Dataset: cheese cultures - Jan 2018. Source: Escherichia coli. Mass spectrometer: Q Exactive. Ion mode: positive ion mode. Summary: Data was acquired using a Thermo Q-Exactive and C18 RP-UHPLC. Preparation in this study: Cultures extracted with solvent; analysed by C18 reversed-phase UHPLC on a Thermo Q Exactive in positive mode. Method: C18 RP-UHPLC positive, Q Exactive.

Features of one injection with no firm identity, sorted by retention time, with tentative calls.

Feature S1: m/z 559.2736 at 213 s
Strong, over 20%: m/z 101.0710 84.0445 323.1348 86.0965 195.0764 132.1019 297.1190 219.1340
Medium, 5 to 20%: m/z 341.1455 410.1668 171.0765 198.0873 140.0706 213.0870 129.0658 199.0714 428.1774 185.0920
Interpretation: Small ions: 171.0765 C7H11N2O3+, 140.0706 C7H10NO2+, 132.1019 C6H14NO2+, 129.0658 C5H9N2O2+, 101.0710 C4H9N2O+, 86.0965 C5H12N+, 84.0445 C4H6NO+.

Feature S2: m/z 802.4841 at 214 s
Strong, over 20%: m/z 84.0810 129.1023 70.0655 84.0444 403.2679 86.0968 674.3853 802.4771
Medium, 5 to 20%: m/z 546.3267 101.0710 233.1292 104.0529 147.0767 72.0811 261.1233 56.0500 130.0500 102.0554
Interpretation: Small ions: 147.0767 C5H11N2O3+, 130.0500 C5H8NO3+, 129.1023 C6H13N2O+, 102.0554 C4H8NO2+, 101.0710 C4H9N2O+, 86.0968 C5H12N+, 84.0810 C5H10N+, 84.0444 C4H6NO+, 72.0811 C4H10N+, 70.0655 C4H8N+, 56.0500 C3H6N+.

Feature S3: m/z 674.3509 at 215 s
Strong, over 20%: m/z 244.1293 [C10H18N3O4+] 70.0654 [C4H8N+] 147.0764 [C5H11N2O3+]
Medium, 5 to 20%: m/z 233.1286 [C13H17N2O2+] 129.1023 [C6H13N2O+] 227.1028 [C10H15N2O4+] 261.1233 [C14H17N2O3+] 84.0809 [C5H10N+] 504.2460 [C24H34N5O7+ (loss of C8H14N2O2)] 130.0499 [C5H8NO3+]
Weak, up to 5%: m/z 245.1325 72.0811 [C4H10N+] 143.1179 [C7H15N2O+] 110.0713 268.1654 86.0965 136.0758 171.1129
Interpretation: Tentatively CC(N)C(=O)NC(C(=O)N1CCCC1C(=O)NC(Cc1ccc(O)cc1)C(=O)N1CCCC1C(=O)NC(CCC(N)=O)C(=O)O)C(C)C or a related isomer (C32H47N7O9, [M+H]+).
Ranked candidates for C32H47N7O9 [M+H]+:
  CC(N)C(=O)NC(C(=O)N1CCCC1C(=O)NC(Cc1ccc(O)cc1)C(=O)N1CCCC1C(=O)NC(CCC(N)=O)C(=O)O)C(C)C, p=56%
  other, p=44%

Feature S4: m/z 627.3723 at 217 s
Strong, over 20%: m/z 70.0655 [C4H8N+] 217.1185 [C9H17N2O4+] 86.0966 [C5H12N+] 183.1493 [C10H19N2O+] 197.1286 [C10H17N2O2+] 169.1337 [C9H17N2O+] 211.1442 [C11H19N2O2+]
Medium, 5 to 20%: m/z 312.1917 [C15H26N3O4+] 411.2604 318.1660 [C13H24N3O6+] 294.1810 [C15H24N3O3+] 72.0811 [C4H10N+] 199.1078 [C9H15N2O3+] 292.2019 [C16H26N3O2+] 215.1394 [C10H19N2O3+] 393.2501 171.1129 [C8H15N2O2+] 310.2127 [C16H28N3O3+]
Interpretation: Tentatively CCC(C)C(NC(=O)C1CCCN1C(=O)C(N)C(C)C)C(=O)NC(C(=O)N1CCCC1C(=O)NC(C(=O)O)C(C)O)C(C)O or a related isomer (C29H50N6O9, [M+H]+).
Ranked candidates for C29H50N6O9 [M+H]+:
  CCC(C)C(NC(=O)C1CCCN1C(=O)C(N)C(C)C)C(=O)NC(C(=O)N1CCCC1C(=O)NC(C(=O)O)C(C)O)C(C)O, p=12%
  CC(C)CC(NC(=O)C1CCCN1C(=O)C(N)C(C)C)C(=O)NC(C(=O)N1CCCC1C(=O)NC(C(=O)O)C(C)O)C(C)O (in silico), p=3%
  other, p=85%

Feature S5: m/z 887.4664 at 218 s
Strong, over 20%: m/z 229.1007 201.1057 84.0809 [C5H10N+] 153.1023 [C8H13N2O+] 70.0654 [C4H8N+] 129.1022 [C6H13N2O+] 86.0965 [C5H12N+] 133.0608 [C4H9N2O3+] 72.0811 [C4H10N+] 104.0529 [C4H10NS+]
Medium, 5 to 20%: m/z 258.1451 342.1848 217.1371 [C10H21N2OS+] 240.1342 171.1130 [C8H15N2O2+] 340.1327 399.2063 56.0500 [C3H6N+]
Interpretation: Ion formula probably C38H67N10O12S+.

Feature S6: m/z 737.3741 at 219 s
Strong, over 20%: m/z 110.0713 [C5H8N3+] 235.1190 [C11H15N4O2+] 251.1502 223.1555 [C11H19N4O+] 70.0654 [C4H8N+] 354.1674 215.1393 [C10H19N2O3+] 166.0612 [C7H8N3O2+]
Medium, 5 to 20%: m/z 217.1086 [C11H13N4O+] 72.0811 [C4H10N+] 86.0965 [C5H12N+] 178.1339 [C10H16N3+] 156.0769 [C6H10N3O2+] 503.2613 138.0663 [C6H8N3O+] 162.1026 [C9H12N3+] 243.1337 [C11H19N2O4+] 290.1604
Interpretation: Ion formula probably C35H49N10O8+.

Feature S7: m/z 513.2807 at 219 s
Strong, over 20%: m/z 70.0655 [C4H8N+] 251.1503 [C12H19N4O2+] 166.0612 [C7H8N3O2+] 263.1390 [C14H19N2O3+] 110.0713 [C5H8N3+] 234.1238 [C12H16N3O2+] 223.1555 [C11H19N4O+]
Medium, 5 to 20%: m/z 178.1340 [C10H16N3+] 86.0965 [C5H12N+] 183.1492 [C10H19N2O+] 351.2028 [C17H27N4O4+ (loss of C9H10N2O)] 252.1535 264.1423 168.0769 [C7H10N3O2+] 235.1204
Weak, up to 5%: m/z 266.1132 [C12H16N3O4+] 190.1340 [C11H16N3+] 211.1444
Interpretation: Tentatively Angiotensin I/II (5-8), CCC(C)C(N)C(=O)NC(Cc1cnc[nH]1)C(=O)N1CCCC1C(=O)NC(Cc1ccccc1)C(=O)O or a related isomer (C26H36N6O5, [M+H]+).
Ranked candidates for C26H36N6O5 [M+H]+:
  Angiotensin I/II (5-8), CCC(C)C(N)C(=O)NC(Cc1cnc[nH]1)C(=O)N1CCCC1C(=O)NC(Cc1ccccc1)C(=O)O, p=52%
  CC(C)CC(N)C(=O)NC(Cc1cnc[nH]1)C(=O)N1CCCC1C(=O)NC(Cc1ccccc1)C(=O)O (in silico), p=5%
  other, p=43%

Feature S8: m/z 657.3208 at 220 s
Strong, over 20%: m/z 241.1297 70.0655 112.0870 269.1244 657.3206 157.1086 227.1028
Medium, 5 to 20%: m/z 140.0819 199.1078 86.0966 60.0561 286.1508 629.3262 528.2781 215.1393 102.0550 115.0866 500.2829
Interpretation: Mass differences fit CO to 629.3262, C5H7NO3 to 528.2781. Small ions: 157.1086 C6H13N4O+, 140.0819 C6H10N3O+, 115.0866 C5H11N2O+, 112.0870 C5H10N3+, 102.0550 C4H8NO2+, 86.0966 C5H12N+, 70.0655 C4H8N+.
